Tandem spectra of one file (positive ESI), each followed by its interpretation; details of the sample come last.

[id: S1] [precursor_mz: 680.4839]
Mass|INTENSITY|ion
663.4547|1.000|C42H64O4P+ (NH3 lost)
664.4514|0.571|C41H63NO4P+ (CH4 lost)
439.2009|0.402|C26H32O4P+
383.1403|0.362|C22H24O4P+
495.2677|0.262|C30H40O4P+
607.3916|0.253|C38H56O4P+ (C4H11N lost)
440.2000|0.178|C25H31NO4P+
327.0776|0.135|
665.4618|0.119|
608.3991|0.103|
//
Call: Tentative composition C42H67NO4P+. Likely class: Organic phosphoric acids and derivatives. Confidence 0.83. It comes off at 2041 s.

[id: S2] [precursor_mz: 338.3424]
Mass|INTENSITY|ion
338.3409|1.000|C22H44NO+ (precursor)
321.3149|0.442|C22H41O+ (NH3 lost)
303.3029|0.309|C22H39+ (H2O + NH3 lost)
322.3094|0.115|C21H40NO+ (CH4 lost)
95.0772|0.101|
304.3141|0.093|
282.2700|0.074|
100.0746|0.061|C5H10NO+
268.2728|0.055|
296.2996|0.037|
//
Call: Tentative composition C22H44NO+. Confidence 0.65. It comes off at 2048 s.

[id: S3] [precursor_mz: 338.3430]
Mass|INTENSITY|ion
338.3401|1.000|C22H44NO+ (precursor)
303.2999|0.372|
321.3188|0.370|C22H41O+ (NH3 lost)
322.3230|0.170|
95.0778|0.093|
107.0844|0.089|C8H11+
304.3147|0.075|
114.0880|0.073|
100.0717|0.060|
296.3096|0.053|
//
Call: Tentative composition C22H44NO+. Confidence 0.69. It comes off at 2049 s.

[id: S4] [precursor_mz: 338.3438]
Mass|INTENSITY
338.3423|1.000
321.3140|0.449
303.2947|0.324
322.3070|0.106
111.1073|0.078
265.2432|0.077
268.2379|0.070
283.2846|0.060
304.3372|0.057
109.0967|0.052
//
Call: Tentative composition C22H44NO+. It comes off at 2053 s.

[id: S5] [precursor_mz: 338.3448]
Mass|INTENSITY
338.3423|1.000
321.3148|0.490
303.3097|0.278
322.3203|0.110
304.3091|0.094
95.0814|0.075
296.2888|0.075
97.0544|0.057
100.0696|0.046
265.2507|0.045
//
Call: Tentative composition C22H44NO+. This scan alone may not settle the call. It comes off at 2054 s.

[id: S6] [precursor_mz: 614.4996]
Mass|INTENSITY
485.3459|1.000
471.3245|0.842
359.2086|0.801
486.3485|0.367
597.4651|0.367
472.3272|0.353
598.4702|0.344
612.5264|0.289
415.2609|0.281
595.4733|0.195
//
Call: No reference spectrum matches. Candidate ion formulas, none certain: C35H68NO7+ (score 0.36, explains 68%). It comes off at 2061 s.

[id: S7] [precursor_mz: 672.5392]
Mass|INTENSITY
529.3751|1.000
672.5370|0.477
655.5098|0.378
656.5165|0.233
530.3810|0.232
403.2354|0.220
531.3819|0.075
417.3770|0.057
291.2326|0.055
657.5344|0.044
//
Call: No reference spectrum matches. Candidate ion formulas, none certain: C40H70N3O5+ (score 0.13, explains 94%). Neutral losses: NH3 to 655.5098. It comes off at 2083 s.

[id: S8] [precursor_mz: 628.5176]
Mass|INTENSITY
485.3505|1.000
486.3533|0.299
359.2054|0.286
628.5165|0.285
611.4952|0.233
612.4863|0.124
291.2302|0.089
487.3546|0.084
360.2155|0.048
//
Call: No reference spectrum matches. Candidate ion formulas, none certain: C36H70NO7+ (score 0.37, explains 81%). It comes off at 2090 s.

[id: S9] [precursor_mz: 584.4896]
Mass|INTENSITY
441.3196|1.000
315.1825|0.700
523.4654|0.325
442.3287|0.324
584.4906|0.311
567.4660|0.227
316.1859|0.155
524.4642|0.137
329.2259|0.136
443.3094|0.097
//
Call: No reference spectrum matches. No confident formula. Neutral losses: NH3 to 567.4660, C2H4O2 to 524.4642. It comes off at 2091 s.

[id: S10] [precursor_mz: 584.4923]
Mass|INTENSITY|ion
441.3185|1.000|C25H45O6+
315.1787|0.941|C16H27O6+
442.3202|0.353|
316.1831|0.202|
584.4907|0.174|C34H66NO6+ (precursor)
443.3148|0.097|
567.4545|0.093|
121.0632|0.062|C8H9O+
291.2311|0.061|C19H31O2+
455.3415|0.043|C26H47O6+
//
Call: Tentative composition C34H66NO6+. Confidence 0.68. It comes off at 2103 s.

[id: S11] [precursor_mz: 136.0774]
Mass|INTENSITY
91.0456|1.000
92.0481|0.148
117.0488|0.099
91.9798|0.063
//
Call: The ion is C8H10NO+. This scan alone may not settle the call. Much of the strong signal is not assigned to this ion. It comes off at 2414 s.

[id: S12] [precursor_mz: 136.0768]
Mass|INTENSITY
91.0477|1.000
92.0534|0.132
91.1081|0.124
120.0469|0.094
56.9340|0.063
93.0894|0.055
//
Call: The ion is C8H10NO+. Much of the strong signal is not assigned to this ion. It comes off at 2417 s.

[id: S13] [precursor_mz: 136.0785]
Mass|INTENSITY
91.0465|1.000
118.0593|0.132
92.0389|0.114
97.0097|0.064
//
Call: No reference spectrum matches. Candidate ion formulas, none certain: C5H14NOS+ (score 0.17, explains 56%). It comes off at 2436 s.

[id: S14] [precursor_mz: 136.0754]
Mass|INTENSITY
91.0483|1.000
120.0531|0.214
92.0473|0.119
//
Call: Tentative composition C8H10NO+. This scan alone may not settle the call. Much of the strong signal is not assigned to this ion. It comes off at 2498 s.

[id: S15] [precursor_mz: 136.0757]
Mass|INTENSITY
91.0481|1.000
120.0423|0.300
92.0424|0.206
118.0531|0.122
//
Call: Tentative composition C8H10NO+. Much of the strong signal is not assigned to this ion. It comes off at 2675 s.

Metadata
The study covers: Salinispora, Pseudomonas stutzeri, Pseudomonas plecoglossicida, Bacillus velezensis
MS platform: micrOTOF-Q II
Preparation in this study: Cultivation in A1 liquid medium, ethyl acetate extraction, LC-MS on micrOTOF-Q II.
Sample: material: culture extract; medium: A1 liquid medium; extract: ethyl acetate
Title: Dataset Creation from GNPS Molcular Networking - LOTE03
